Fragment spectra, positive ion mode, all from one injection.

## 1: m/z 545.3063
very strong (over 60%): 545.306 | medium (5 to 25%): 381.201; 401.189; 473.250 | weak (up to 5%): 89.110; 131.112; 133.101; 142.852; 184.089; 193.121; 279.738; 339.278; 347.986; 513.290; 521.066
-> Best ion formula, uncertain: C29H46NaO8+. A better scan would help confirm this. Eluted at 20.6 min.

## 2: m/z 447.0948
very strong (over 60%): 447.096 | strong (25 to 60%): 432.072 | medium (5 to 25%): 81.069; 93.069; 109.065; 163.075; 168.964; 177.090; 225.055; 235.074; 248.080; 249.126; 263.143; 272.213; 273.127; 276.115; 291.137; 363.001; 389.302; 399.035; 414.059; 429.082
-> Likely formula C26H23BrO2 ([M+H]+, ion C26H24BrO2+). Eluted at 20.8 min.
Fragment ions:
  81.069 = C6H9+
  93.069 = C7H9+
  109.065 = C7H9O+
  163.075 = C10H11O2+
  168.964 = C7H6Br+
  177.090 = C11H13O2+
  235.074 = C16H11O2+
  249.126 = C18H17O+
  263.143 = C19H19O+
  273.127 = C20H17O+
  291.137 = C20H19O2+
  363.001 = C20H12BrO2+ (loss of C6H12)
  432.072 = C25H21BrO2+•
  447.096 = C26H24BrO2+ (precursor)

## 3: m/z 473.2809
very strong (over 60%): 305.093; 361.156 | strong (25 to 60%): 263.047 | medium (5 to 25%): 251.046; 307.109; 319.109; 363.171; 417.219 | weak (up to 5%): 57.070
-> Likely formula C28H41O4P ([M+H]+, ion C28H42O4P+). Likely class: Organic phosphoric acids and derivatives. Eluted at 21.6 min.
Ranked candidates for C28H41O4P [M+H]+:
  CC(C)(C)c1cc2c(c(C(C)(C)C)c1)OP(=O)(O)Oc1c-2cc(C(C)(C)C)cc1C(C)(C)C 0.49
  not listed 0.51
Fragment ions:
  251.046 = C12H12O4P+
  263.047 = C13H12O4P+
  305.093 = C16H18O4P+
  307.109 = C16H20O4P+
  319.109 = C17H20O4P+
  361.156 = C20H26O4P+
  363.171 = C20H28O4P+
  417.219 = C24H34O4P+ (loss of C4H8)

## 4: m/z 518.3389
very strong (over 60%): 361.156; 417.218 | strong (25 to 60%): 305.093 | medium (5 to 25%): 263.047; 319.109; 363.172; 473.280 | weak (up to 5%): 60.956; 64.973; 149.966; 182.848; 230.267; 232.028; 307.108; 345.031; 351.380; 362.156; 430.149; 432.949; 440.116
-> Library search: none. Tentative formulas, best first: C30H49NO4P+ (67% of fragment height). If right, neutral C30H48NO4P, [M+H]+. If C30H49NO4P+: fragment formulas: 473.280 C28H42O4P+, 417.218 C24H34O4P+, 363.172 C20H28O4P+, 361.156 C20H26O4P+, 319.109 C17H20O4P+, 305.093 C16H18O4P+, 263.047 C13H12O4P+. Eluted at 21.6 min.

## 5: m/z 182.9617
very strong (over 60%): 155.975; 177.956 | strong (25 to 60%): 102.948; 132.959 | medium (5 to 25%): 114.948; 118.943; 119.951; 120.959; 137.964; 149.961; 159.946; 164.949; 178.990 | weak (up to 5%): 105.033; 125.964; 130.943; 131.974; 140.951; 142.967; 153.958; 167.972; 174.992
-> Reads as inorganic or metal-containing ion. Eluted at 24.9 min.

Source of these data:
Source given for the study: environmental samples
Mass spectrometer: Q Exactive
Study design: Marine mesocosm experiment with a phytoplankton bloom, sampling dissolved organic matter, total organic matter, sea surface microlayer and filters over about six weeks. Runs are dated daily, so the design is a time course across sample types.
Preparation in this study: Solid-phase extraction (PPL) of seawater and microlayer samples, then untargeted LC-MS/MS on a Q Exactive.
This injection: extract: solid-phase extraction (PPL); setting: seaspray mesocosm; material: dissolved organic matter
Study: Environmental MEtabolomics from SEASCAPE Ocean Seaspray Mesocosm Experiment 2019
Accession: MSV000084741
